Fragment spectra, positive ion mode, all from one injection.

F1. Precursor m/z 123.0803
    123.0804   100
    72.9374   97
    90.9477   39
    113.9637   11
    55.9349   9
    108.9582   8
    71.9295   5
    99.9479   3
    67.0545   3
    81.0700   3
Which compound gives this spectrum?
Tentative composition C8H11O+. May be an in-source fragment. Much of the strong signal is not assigned to this ion. tR 2.2 min.

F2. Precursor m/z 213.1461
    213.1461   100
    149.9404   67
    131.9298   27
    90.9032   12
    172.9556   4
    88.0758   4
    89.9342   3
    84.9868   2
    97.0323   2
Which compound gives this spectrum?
Likely inorganic or metal-containing ion. tR 2.2 min.

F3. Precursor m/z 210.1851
    210.1852   100 [C13H24NO+ (precursor)]
    126.0912   18 [C7H12NO+ loss of C6H12]
    128.9509   17
    146.9615   7
    140.1073   5 [C8H14NO+ loss of C5H10]
    122.0965   4 [C8H12N+ loss of C5H12O]
Best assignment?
Tentative composition C13H24NO+. tR 2.3 min.

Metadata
MS platform: Q Exactive
Study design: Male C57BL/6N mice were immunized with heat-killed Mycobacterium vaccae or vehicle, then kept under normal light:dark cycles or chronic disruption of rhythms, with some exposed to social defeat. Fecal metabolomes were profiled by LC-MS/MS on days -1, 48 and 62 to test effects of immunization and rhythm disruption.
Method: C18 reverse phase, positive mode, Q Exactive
Run type: blank
Data set: ONR Primary - Stool
Repository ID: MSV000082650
